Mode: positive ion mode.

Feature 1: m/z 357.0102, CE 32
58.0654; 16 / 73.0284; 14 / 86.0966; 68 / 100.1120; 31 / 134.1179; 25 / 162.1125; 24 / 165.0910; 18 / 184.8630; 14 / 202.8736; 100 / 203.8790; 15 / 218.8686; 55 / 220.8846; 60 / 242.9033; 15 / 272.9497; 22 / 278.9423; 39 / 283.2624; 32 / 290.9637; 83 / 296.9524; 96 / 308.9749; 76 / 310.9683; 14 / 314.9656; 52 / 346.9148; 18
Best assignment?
Likely inorganic or metal-containing ion. It comes off at 19.2 min.

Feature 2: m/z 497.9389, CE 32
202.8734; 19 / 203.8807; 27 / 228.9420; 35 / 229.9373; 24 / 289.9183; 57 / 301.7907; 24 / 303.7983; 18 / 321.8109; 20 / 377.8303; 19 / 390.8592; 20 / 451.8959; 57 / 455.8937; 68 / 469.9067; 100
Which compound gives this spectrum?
Likely inorganic or metal-containing ion. It comes off at 19.1 min.

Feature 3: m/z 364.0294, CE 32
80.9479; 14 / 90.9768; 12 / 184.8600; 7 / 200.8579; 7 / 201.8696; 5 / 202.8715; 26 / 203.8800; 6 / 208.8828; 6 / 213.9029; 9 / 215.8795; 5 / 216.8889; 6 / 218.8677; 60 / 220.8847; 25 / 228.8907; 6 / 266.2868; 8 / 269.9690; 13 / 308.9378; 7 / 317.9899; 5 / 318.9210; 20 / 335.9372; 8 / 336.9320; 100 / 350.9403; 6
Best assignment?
Likely inorganic or metal-containing ion. It comes off at 19.2 min.

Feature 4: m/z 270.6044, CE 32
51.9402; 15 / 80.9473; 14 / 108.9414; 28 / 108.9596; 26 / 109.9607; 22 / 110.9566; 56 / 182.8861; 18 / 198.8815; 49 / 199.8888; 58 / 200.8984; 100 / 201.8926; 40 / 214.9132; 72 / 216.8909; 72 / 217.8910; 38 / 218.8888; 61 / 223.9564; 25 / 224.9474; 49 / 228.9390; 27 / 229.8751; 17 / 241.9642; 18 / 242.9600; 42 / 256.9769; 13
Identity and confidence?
Likely inorganic or metal-containing ion. The spectrum may be mixed. It comes off at 19.1 min.

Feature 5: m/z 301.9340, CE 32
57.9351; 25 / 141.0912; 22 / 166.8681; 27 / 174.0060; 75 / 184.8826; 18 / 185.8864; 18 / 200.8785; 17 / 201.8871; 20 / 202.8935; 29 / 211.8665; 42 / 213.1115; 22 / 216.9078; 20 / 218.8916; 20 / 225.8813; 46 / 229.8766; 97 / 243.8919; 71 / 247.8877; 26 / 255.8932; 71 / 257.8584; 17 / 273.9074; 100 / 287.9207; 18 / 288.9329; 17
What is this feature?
Likely inorganic or metal-containing ion. The spectrum may be mixed. It comes off at 19.2 min.

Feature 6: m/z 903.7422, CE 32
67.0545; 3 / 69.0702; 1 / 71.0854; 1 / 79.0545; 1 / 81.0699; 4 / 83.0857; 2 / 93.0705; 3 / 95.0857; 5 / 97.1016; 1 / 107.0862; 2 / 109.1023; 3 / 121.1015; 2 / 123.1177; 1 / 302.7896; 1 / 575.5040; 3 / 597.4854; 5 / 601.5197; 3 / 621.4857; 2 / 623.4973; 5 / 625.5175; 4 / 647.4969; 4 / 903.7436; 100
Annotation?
Tentative composition C57H100NaO6+. It comes off at 19.2 min.
Assigned peaks: 67.0545 = C5H7+; 69.0702 = C5H9+; 71.0854 = C5H11+; 79.0545 = C6H7+; 81.0699 = C6H9+; 83.0857 = C6H11+; 93.0705 = C7H9+; 95.0857 = C7H11+; 97.1016 = C7H13+; 107.0862 = C8H11+; 121.1015 = C9H13+; 123.1177 = C9H15+; 575.5040 = C37H67O4+; 597.4854 = C37H66NaO4+; 601.5197 = C39H69O4+; 621.4857 = C39H66NaO4+; 903.7436 = C57H100NaO6+ (precursor)

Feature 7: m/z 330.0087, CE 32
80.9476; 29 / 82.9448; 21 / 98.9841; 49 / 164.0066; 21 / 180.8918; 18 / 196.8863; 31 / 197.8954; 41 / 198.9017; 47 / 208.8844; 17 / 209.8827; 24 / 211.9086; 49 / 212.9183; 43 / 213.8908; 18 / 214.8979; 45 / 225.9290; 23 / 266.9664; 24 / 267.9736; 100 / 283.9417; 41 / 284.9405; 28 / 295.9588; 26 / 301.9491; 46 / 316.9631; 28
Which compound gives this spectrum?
Likely inorganic or metal-containing ion. It comes off at 19.2 min.

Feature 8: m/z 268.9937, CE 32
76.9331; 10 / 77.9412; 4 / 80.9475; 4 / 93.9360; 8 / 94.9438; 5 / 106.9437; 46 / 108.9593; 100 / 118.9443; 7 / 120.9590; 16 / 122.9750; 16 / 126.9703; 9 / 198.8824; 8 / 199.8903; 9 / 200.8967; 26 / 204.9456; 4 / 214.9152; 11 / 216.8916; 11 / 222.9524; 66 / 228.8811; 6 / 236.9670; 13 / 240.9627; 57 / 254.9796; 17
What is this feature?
Likely inorganic or metal-containing ion. It comes off at 19.2 min.

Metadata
Species: Homo sapiens
Instrument: Thermo Q Exactive HF-X Orbitrap
Study design: Pilot study testing the feasibility of untargeted metabolomics on human seminal plasma from a cohort on environmental effects on sperm and development. Samples are grouped by semen quality and live birth outcome, alongside NIST plasma reference material and pooled QC samples.
Material: seminal plasma
Clinical group: normal semen quality
Birth outcome: Not-live birth
Sample: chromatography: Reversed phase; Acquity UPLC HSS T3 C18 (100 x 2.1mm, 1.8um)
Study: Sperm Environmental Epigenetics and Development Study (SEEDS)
